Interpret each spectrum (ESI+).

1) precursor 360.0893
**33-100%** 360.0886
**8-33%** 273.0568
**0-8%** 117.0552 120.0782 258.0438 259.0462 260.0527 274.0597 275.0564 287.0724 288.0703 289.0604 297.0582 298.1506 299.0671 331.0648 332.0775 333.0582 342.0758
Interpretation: Ranked ion formulas (unconfirmed): C18H18NO5S+ 0.58. If right, neutral C18H17NO5S, [M+H]+. If C18H18NO5S+: fragment formulas: 331.0648 C17H15O5S+, 297.0582 C17H13O3S+, 287.0724 C16H15O3S+, 273.0568 C15H13O3S+, 258.0438 C10H12NO5S+, 117.0552 C5H9O3+. RT 7.1 min.

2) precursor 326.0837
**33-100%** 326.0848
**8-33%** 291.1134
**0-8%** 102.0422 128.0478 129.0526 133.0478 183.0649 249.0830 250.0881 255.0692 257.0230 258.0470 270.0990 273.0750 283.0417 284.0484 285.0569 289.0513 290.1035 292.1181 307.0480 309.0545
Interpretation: [M+H]+ of C18H13ClFN3; best candidate, uncertain: Midazolam, Cc1ncc2n1-c1ccc(Cl)cc1C(c1ccccc1F)=NC2. Confidence 0.62. RT 7.2 min.
Assigned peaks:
- 128.0478 C9H6N+ (C9H8ClFN2 lost)
- 249.0830 C16H10FN2+ (C2H4ClN lost)
- 255.0692 C15H12ClN2+ (C3H2FN lost)
- 258.0470 C15H10ClFN+ (C3H4N2 lost)
- 283.0417 C16H9ClFN2+ (C2H5N lost)
- 285.0569 C16H11ClFN2+ (C2H3N lost)
- 326.0848 C18H14ClFN3+ precursor
Ranked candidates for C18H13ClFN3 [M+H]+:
- 0.62 Midazolam, Cc1ncc2n1-c1ccc(Cl)cc1C(c1ccccc1F)=NC2
- 0.04 Cc1cc2n(n1)-c1ccc(Cl)cc1C(c1ccccc1F)=NC2 (in silico)
- 0.34 none of these

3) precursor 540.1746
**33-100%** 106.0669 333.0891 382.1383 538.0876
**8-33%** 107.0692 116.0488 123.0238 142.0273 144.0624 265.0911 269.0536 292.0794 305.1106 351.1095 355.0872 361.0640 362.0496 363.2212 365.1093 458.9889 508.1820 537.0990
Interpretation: Small ions: 107.0692 C4H11O3+. RT 7.2 min.

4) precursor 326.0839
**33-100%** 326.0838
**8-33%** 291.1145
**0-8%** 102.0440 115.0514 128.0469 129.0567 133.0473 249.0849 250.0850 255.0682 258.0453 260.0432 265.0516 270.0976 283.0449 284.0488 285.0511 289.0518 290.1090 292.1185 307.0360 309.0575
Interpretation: [M+H]+ of C18H13ClFN3; best candidate, uncertain: Midazolam, Cc1ncc2n1-c1ccc(Cl)cc1C(c1ccccc1F)=NC2. Confidence 0.62. RT 7.3 min.
Assigned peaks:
- 255.0682 C15H12ClN2+ (C3H2FN lost)
- 258.0453 C15H10ClFN+ (C3H4N2 lost)
- 265.0516 C16H10ClN2+ (C2H4FN lost)
- 283.0449 C16H9ClFN2+ (C2H5N lost)
- 290.1090 C18H13FN3+ (HCl lost)
- 309.0575 C18H11ClFN2+ (NH3 lost)
- 326.0838 C18H14ClFN3+ precursor
Ranked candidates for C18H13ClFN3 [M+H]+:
- 0.62 Midazolam, Cc1ncc2n1-c1ccc(Cl)cc1C(c1ccccc1F)=NC2
- 0.04 Cc1cc2n(n1)-c1ccc(Cl)cc1C(c1ccccc1F)=NC2 (in silico)
- 0.34 none of these

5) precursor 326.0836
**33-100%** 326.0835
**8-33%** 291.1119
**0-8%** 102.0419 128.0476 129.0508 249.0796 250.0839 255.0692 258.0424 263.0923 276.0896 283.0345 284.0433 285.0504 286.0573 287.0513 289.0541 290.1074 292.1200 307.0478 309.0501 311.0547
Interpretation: Ion formula C18H14ClFN3+; adduct and structure open. This scan alone may not settle the call. RT 7.3 min.

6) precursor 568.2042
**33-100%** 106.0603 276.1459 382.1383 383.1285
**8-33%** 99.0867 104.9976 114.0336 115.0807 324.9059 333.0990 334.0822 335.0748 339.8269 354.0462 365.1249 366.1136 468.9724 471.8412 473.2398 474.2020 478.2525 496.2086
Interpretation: Precursor loses C8H13NO5 to 365.1249. RT 7.4 min.

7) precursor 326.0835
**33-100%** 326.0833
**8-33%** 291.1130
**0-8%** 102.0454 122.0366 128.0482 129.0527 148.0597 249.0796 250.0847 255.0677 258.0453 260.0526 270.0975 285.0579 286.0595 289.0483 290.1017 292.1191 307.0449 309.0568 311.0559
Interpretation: [M+H]+ of C18H13ClFN3; best candidate, uncertain: Midazolam, Cc1ncc2n1-c1ccc(Cl)cc1C(c1ccccc1F)=NC2. Likely class: Benzodiazepines. Confidence 0.62. RT 7.4 min.
Assigned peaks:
- 102.0454 C3H5FN3+
- 128.0482 C9H6N+ (C9H8ClFN2 lost)
- 249.0796 C16H10FN2+ (C2H4ClN lost)
- 255.0677 C15H12ClN2+ (C3H2FN lost)
- 258.0453 C15H10ClFN+ (C3H4N2 lost)
- 285.0579 C16H11ClFN2+ (C2H3N lost)
- 309.0568 C18H11ClFN2+ (NH3 lost)
- 326.0833 C18H14ClFN3+ precursor
Ranked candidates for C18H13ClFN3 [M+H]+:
- 0.62 Midazolam, Cc1ncc2n1-c1ccc(Cl)cc1C(c1ccccc1F)=NC2
- 0.04 Cc1cc2n(n1)-c1ccc(Cl)cc1C(c1ccccc1F)=NC2 (in silico)
- 0.34 none of these

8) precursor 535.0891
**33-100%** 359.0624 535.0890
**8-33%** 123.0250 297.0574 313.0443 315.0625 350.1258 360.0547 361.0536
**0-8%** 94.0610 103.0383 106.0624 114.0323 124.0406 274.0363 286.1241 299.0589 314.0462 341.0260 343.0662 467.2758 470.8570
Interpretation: Small ions: 103.0383 C4H7O3+. RT 7.4 min.

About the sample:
Source: Homo sapiens
Acquired on: micrOTOF-Q II
Run details: clinical group: COVID-19 (SARS-CoV-2), hospitalized; material: blood; extract: acetonitrile-methanol (1:1); method: reverse phase C18, ESI positive, micrOTOF-Q II
Title: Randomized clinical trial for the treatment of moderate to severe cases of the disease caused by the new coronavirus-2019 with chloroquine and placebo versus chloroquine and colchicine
